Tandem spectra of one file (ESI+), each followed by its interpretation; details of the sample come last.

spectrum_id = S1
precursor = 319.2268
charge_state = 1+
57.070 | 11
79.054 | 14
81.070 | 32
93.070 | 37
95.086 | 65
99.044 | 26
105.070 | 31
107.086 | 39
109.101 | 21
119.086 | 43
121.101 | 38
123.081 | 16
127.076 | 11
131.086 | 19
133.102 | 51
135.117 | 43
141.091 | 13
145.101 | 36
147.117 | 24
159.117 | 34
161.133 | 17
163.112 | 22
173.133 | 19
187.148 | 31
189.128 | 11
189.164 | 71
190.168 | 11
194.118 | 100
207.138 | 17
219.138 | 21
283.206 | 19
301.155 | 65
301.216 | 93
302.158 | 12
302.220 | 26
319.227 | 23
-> The ion is C20H31O3+. (p = 0.99). Elutes at 222 s.
Peaks:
57.070: C4H9+
79.054: C6H7+
81.070: C6H9+
93.070: C7H9+
95.086: C7H11+
99.044: C5H7O2+
105.070: C8H9+
107.086: C8H11+
109.101: C8H13+
119.086: C9H11+
121.101: C9H13+
123.081: C8H11O+
127.076: C7H11O2+
131.086: C10H11+
133.102: C10H13+
135.117: C10H15+
141.091: C8H13O2+
145.101: C11H13+
147.117: C11H15+
159.117: C12H15+
161.133: C12H17+
163.112: C11H15O+
173.133: C13H17+
187.148: C14H19+
189.128: C13H17O+
189.164: C14H21+
207.138: C13H19O2+
219.138: C14H19O2+
283.206: C20H27O+ (loss of 2 H2O)
301.216: C20H29O2+ (loss of H2O)
319.227: C20H31O3+ precursor

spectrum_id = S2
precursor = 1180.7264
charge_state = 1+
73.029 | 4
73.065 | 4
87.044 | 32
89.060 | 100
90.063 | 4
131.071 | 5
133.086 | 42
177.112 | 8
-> Tentatively OCCOCCOCCOCCOCCOCCOCCOCCOCCOCCOCCOCCOCCOCCOCCOCCOCCOCCOCCOCCOCCOCCOCCOCCOCCOCCO (C52H106O27, [M+NH4]+). (p = 0.56). Elutes at 196 s.
Ranked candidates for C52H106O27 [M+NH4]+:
OCCOCCOCCOCCOCCOCCOCCOCCOCCOCCOCCOCCOCCOCCOCCOCCOCCOCCOCCOCCOCCOCCOCCOCCOCCOCCO: 56%
other: 44%
Peaks:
73.029: C3H5O2+
73.065: C4H9O+
87.044: C4H7O2+
89.060: C4H9O2+
131.071: C6H11O3+
133.086: C6H13O3+
177.112: C8H17O4+

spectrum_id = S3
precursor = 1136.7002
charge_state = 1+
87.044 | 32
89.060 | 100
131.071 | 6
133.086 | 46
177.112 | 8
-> Tentatively OCCOCCOCCOCCOCCOCCOCCOCCOCCOCCOCCOCCOCCOCCOCCOCCOCCOCCOCCOCCOCCOCCOCCOCCOCCO (C50H102O26, [M+NH4]+). (p = 0.67). Elutes at 194 s.
Ranked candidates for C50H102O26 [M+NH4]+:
OCCOCCOCCOCCOCCOCCOCCOCCOCCOCCOCCOCCOCCOCCOCCOCCOCCOCCOCCOCCOCCOCCOCCOCCOCCO: 67%
other: 33%
Peaks:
87.044: C4H7O2+
89.060: C4H9O2+
131.071: C6H11O3+
133.086: C6H13O3+
177.112: C8H17O4+

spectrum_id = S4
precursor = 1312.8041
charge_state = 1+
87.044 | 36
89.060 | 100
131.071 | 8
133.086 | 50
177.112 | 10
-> Tentatively OCCOCCOCCOCCOCCOCCOCCOCCOCCOCCOCCOCCOCCOCCOCCOCCOCCOCCOCCOCCOCCOCCOCCOCCOCCOCCOCCOCCOCCO (C58H118O30, [M+NH4]+). (p = 0.53). Elutes at 201 s.
Ranked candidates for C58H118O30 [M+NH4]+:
OCCOCCOCCOCCOCCOCCOCCOCCOCCOCCOCCOCCOCCOCCOCCOCCOCCOCCOCCOCCOCCOCCOCCOCCOCCOCCOCCOCCOCCO: 53%
other: 47%
Peaks:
87.044: C4H7O2+
89.060: C4H9O2+
131.071: C6H11O3+
133.086: C6H13O3+
177.112: C8H17O4+

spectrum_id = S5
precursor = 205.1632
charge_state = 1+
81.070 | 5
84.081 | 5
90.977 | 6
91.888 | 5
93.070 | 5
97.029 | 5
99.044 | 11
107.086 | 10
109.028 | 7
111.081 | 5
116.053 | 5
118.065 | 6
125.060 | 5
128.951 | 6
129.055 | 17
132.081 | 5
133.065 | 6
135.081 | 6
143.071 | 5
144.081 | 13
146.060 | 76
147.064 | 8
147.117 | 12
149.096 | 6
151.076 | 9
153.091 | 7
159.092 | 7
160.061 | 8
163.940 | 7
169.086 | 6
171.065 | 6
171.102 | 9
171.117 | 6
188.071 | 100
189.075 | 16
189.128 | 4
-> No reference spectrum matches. Formula: undetermined. Elutes at 70 s.

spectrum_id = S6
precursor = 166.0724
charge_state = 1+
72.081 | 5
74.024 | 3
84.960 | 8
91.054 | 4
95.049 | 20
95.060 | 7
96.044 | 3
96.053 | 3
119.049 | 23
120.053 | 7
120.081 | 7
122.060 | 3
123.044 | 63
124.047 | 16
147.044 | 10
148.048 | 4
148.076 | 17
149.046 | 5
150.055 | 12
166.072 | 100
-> Best ion formula, uncertain: C6H8N5O+. Elutes at 20 s.

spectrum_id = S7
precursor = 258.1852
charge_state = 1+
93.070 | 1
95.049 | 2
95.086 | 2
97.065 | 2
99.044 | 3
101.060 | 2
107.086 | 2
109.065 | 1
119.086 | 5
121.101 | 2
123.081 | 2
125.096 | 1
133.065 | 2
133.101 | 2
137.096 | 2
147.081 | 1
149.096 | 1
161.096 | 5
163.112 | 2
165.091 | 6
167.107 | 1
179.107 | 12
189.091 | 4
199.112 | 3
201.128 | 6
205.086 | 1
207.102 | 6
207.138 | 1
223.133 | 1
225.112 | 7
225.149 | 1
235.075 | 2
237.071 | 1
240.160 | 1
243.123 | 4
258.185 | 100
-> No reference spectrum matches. Formula: undetermined. Neutral losses: C3H9N to 199.112. By mass alone: 163.112 C11H15O+, 149.096 C10H13O+, 137.096 C9H13O+, 133.101 C10H13+, 125.096 C8H13O+, 123.081 C8H11O+, 121.101 C9H13+, 119.086 C9H11+, 109.065 C7H9O+, 107.086 C8H11+, 97.065 C6H9O+, 95.086 C7H11+, 95.049 C6H7O+, 93.070 C7H9+. Elutes at 159 s.

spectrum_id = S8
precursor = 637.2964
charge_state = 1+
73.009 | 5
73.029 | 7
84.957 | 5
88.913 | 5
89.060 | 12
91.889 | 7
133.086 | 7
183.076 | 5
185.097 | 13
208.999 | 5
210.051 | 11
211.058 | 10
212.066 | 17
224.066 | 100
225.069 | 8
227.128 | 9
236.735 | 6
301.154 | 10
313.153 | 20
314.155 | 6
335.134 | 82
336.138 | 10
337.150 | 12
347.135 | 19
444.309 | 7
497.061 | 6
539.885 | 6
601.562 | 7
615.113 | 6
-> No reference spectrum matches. Formula: undetermined. By mass alone: 133.086 C6H13O3+, 89.060 C4H9O2+, 73.029 C3H5O2+. Elutes at 268 s.

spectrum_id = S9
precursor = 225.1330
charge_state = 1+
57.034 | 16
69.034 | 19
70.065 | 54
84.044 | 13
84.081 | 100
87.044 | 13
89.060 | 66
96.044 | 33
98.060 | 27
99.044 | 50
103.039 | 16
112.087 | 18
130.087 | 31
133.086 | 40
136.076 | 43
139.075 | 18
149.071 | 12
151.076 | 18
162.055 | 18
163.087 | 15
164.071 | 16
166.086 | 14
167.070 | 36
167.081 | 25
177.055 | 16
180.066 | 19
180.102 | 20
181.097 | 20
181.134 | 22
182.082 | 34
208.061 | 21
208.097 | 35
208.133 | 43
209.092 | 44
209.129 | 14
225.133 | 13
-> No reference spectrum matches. Formula: undetermined. By mass alone: 167.081 C8H11N2O2+, 136.076 C8H10NO+, 133.086 C6H13O3+, 130.087 C6H12NO2+, 112.087 C5H10N3+, 98.060 C5H8NO+, 96.044 C5H6NO+, 89.060 C4H9O2+, 84.081 C5H10N+, 84.044 C4H6NO+, 70.065 C4H8N+, 69.034 C4H5O+, 57.034 C3H5O+. Commonly read as 136.076 (tyrosine immonium), 133.086 (polyethylene glycol unit), 89.060 (polyethylene glycol unit), though other structures fit. Elutes at 31 s.

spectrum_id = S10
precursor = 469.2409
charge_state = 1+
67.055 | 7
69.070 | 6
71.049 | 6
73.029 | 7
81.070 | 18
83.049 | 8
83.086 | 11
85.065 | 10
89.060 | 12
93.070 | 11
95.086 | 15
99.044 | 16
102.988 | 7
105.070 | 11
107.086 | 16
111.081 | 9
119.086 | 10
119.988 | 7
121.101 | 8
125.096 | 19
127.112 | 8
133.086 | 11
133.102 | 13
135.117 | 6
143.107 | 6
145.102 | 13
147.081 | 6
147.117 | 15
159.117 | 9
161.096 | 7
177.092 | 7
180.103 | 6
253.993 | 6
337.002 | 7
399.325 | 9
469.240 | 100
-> Best ion formula, uncertain: C22H38NaO9+. Elutes at 255 s.
Peaks:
67.055: C5H7+
69.070: C5H9+
71.049: C4H7O+
73.029: C3H5O2+
81.070: C6H9+
83.049: C5H7O+
83.086: C6H11+
85.065: C5H9O+
89.060: C4H9O2+
93.070: C7H9+
95.086: C7H11+
99.044: C5H7O2+
105.070: C8H9+
107.086: C8H11+
111.081: C7H11O+
119.086: C9H11+
121.101: C9H13+
125.096: C8H13O+
127.112: C8H15O+
133.086: C6H13O3+
133.102: C10H13+
135.117: C10H15+
143.107: C8H15O2+
145.102: C11H13+
147.081: C10H11O+
147.117: C11H15+
159.117: C12H15+
161.096: C11H13O+
469.240: C22H38NaO9+ precursor

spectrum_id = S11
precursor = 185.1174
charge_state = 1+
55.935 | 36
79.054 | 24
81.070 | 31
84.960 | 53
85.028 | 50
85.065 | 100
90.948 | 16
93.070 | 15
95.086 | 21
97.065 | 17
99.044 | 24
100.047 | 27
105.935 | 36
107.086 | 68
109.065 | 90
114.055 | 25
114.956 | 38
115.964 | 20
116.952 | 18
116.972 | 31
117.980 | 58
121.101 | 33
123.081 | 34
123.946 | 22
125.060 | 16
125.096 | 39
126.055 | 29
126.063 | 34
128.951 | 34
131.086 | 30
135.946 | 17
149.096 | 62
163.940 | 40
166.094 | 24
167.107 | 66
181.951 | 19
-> Likely formula C10H16O3 ([M+H]+, ion C10H17O3+). (p = 0.89). Elutes at 96 s.
Peaks:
79.054: C6H7+
81.070: C6H9+
85.028: C4H5O2+
85.065: C5H9O+
93.070: C7H9+ (loss of C3H8O3)
95.086: C7H11+ (loss of C3H6O3)
97.065: C6H9O+ (loss of C4H8O2)
99.044: C5H7O2+ (loss of C5H10O)
107.086: C8H11+ (loss of C2H6O3)
109.065: C7H9O+ (loss of C3H8O2)
121.101: C9H13+ (loss of CH2O2 + H2O)
123.081: C8H11O+ (loss of C2H6O2)
125.060: C7H9O2+ (loss of C3H8O)
125.096: C8H13O+ (loss of C2H4O2)
131.086: C10H11+ (loss of 3 H2O)
149.096: C10H13O+ (loss of 2 H2O)
167.107: C10H15O2+ (loss of H2O)

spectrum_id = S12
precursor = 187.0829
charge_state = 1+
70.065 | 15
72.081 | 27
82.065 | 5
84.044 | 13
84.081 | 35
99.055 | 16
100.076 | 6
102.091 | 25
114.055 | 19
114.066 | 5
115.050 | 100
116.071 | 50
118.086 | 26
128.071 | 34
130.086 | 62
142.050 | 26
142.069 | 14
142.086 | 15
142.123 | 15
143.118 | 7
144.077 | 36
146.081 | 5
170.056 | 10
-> Likely formula C6H10N4O3 ([M+H]+, ion C6H11N4O3+). (p = 0.76). Elutes at 20 s.
Peaks:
70.065: C4H8N+
72.081: C4H10N+
82.065: C5H8N+
84.044: C4H6NO+
84.081: C5H10N+
99.055: C4H7N2O+ (loss of C2H4N2O2)
100.076: C5H10NO+ (loss of CHN3O2)
114.055: C5H8NO2+ (loss of CH3N3O)
114.066: C4H8N3O+ (loss of C2H3NO2)
115.050: C4H7N2O2+ (loss of C2H4N2O)
116.071: C5H10NO2+ (loss of CHN3O)
144.077: C5H10N3O2+ (loss of HNCO)
170.056: C6H8N3O3+ (loss of NH3)

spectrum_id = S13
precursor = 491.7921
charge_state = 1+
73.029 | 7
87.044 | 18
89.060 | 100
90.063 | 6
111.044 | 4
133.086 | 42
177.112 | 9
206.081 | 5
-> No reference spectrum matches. Formula: undetermined. By mass alone: 133.086 C6H13O3+, 89.060 C4H9O2+, 87.044 C4H7O2+, 73.029 C3H5O2+. Commonly read as 133.086 (polyethylene glycol unit), 89.060 (polyethylene glycol unit), though other structures fit. Elutes at 189 s.

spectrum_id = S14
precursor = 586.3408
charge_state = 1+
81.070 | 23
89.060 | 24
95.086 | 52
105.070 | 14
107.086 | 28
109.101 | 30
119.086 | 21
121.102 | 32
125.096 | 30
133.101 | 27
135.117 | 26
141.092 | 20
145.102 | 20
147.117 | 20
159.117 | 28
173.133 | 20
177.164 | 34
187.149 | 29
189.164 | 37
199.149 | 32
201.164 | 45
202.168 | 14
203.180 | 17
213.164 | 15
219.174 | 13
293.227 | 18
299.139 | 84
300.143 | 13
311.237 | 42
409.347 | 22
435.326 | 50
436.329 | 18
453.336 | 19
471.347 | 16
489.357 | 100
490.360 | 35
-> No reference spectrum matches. Formula candidates: C30H52NO8S+, score 0.35. By mass alone: 173.133 C13H17+, 159.117 C12H15+, 147.117 C11H15+, 145.102 C11H13+, 141.092 C8H13O2+, 135.117 C10H15+, 133.101 C10H13+, 125.096 C8H13O+, 121.102 C9H13+, 119.086 C9H11+, 109.101 C8H13+, 107.086 C8H11+, 105.070 C8H9+, 95.086 C7H11+, 89.060 C4H9O2+, 81.070 C6H9+. Commonly read as 89.060 (polyethylene glycol unit), though other structures fit. Elutes at 249 s.

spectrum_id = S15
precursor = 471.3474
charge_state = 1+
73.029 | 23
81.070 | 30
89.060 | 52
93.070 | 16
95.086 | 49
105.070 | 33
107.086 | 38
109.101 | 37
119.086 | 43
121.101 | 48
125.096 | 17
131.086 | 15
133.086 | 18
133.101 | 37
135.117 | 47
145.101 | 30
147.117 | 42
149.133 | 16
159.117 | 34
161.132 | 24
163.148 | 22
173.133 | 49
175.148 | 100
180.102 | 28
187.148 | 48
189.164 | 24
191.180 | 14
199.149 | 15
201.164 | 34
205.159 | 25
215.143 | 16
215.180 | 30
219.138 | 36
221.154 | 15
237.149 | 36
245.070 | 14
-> Likely formula C30H46O4 ([M+H]+, ion C30H47O4+). (p = 0.84). Elutes at 242 s.
Ranked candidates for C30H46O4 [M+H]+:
CC1=CCC2(CO)CCC3(C)C(=CCC4C5(C)CCC(O)C(C)(C(=O)O)C5CCC43C)C2C1C: 6%
Lantic acid, CC1CCC2(C(=O)O)CCC3(C)C(=CCC4C56CCC(O)(OC5)C(C)(C)C6CCC43C)C2C1C: 5%
CC1(C)CCC2(C=O)CCC3(C)C(=CCC4C5(C)CC(O)C(O)C(C)(C=O)C5CCC43C)C2C1: 5%
C=C(C)C1CCC2(C(=O)O)CCC3(C)C(CCC4C(C)(CCC(=O)O)C(C(=C)C)CCC43C)C12: 4%
other: 80%
Peaks:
73.029: C3H5O2+
81.070: C6H9+
93.070: C7H9+
95.086: C7H11+
105.070: C8H9+
107.086: C8H11+
109.101: C8H13+
119.086: C9H11+
121.101: C9H13+
125.096: C8H13O+
131.086: C10H11+
133.101: C10H13+
135.117: C10H15+
145.101: C11H13+
147.117: C11H15+
149.133: C11H17+
159.117: C12H15+
161.132: C12H17+
163.148: C12H19+
173.133: C13H17+
175.148: C13H19+
187.148: C14H19+
189.164: C14H21+
191.180: C14H23+
199.149: C15H19+
201.164: C15H21+
205.159: C14H21O+
215.143: C15H19O+
215.180: C16H23+
219.138: C14H19O2+
221.154: C14H21O2+
237.149: C14H21O3+

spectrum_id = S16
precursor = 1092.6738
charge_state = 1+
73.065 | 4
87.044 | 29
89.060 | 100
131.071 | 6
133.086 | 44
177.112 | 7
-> [M+NH4]+ of C48H98O25, probably OCCOCCOCCOCCOCCOCCOCCOCCOCCOCCOCCOCCOCCOCCOCCOCCOCCOCCOCCOCCOCCOCCOCCOCCO. (p = 0.71). Elutes at 193 s.
Ranked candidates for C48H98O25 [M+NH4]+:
OCCOCCOCCOCCOCCOCCOCCOCCOCCOCCOCCOCCOCCOCCOCCOCCOCCOCCOCCOCCOCCOCCOCCOCCO: 71%
other: 29%
Peaks:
73.065: C4H9O+
87.044: C4H7O2+
89.060: C4H9O2+
131.071: C6H11O3+
133.086: C6H13O3+
177.112: C8H17O4+
